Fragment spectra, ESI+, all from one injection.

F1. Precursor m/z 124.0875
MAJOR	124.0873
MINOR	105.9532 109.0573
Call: Ion formula probably C6H10N3+. A better scan would help confirm this. RT 9.0 min.

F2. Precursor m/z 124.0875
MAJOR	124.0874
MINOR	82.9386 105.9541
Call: Ion formula probably C6H10N3+. A better scan would help confirm this. RT 9.0 min.

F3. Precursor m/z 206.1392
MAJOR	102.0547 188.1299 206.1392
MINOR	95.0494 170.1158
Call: C9H20NO4+; most likely C9H19NO4 as [M+H]+. No structure assigned. RT 9.1 min.
Annotated peaks: 206.1392 C9H20NO4+ (precursor); 102.0547 C4H8NO2+; 95.0494 C6H7O+
Ranked candidates for C9H19NO4 [M+H]+: Dexpanthenol, CC(C)(CO)C(O)C(=O)NCCCO: 32%; none of these: 68%

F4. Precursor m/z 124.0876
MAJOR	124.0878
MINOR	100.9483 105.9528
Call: Ion formula probably C6H10N3+. A better scan would help confirm this. RT 9.1 min.

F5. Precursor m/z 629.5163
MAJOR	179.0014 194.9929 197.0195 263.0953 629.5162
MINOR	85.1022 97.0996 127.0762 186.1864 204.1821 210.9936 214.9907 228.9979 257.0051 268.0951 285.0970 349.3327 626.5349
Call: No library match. Formula: undetermined. RT 9.2 min.

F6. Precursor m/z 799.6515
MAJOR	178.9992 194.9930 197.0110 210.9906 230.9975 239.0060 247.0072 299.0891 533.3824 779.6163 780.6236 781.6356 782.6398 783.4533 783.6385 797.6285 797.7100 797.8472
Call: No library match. Formula: undetermined. Losses from the precursor: H2O to 781.6356. RT 9.2 min.

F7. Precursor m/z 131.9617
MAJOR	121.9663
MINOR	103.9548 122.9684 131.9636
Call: Reads as inorganic or metal-containing ion. RT 9.3 min.

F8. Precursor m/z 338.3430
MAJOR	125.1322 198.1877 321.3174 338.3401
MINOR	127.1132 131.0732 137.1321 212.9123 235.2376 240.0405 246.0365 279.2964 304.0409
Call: Ion formula probably C22H44NO+. RT 9.3 min.

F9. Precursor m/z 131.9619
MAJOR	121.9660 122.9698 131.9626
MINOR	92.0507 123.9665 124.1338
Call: Reads as inorganic or metal-containing ion. A better scan would help confirm this. RT 9.3 min.

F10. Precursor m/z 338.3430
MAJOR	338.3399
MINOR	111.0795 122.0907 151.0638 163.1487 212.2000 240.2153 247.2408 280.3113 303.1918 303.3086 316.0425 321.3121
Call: Ion formula C22H44NO+; adduct and structure open. A better scan would help confirm this. RT 9.4 min.

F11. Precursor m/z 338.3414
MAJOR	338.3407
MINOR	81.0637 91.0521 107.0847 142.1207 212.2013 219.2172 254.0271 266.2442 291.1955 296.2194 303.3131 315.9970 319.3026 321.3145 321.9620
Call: Ion formula probably C22H44NO+. RT 9.4 min.

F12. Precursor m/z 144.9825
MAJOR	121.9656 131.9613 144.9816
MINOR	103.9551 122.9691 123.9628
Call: Probably not a sample metabolite as such: iron adduct ion, FeC3H7NO2+. A better scan would help confirm this. RT 9.5 min.

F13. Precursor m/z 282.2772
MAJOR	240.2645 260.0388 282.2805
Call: Ion formula C18H36NO+; adduct and structure open. A better scan would help confirm this. RT 9.5 min.

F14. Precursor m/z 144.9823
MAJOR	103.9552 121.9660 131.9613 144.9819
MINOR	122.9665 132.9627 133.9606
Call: Probably not a sample metabolite as such: iron adduct ion, FeC3H7NO2+. A better scan would help confirm this. RT 9.5 min.

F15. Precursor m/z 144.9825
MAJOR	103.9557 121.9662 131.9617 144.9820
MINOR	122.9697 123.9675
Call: Reads as inorganic or metal-containing ion. RT 9.6 min.

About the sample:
Acquired on: maXis
Method: C18 reverse phase, ESI positive, maXis
Run type: blank
Study: Children Saliva
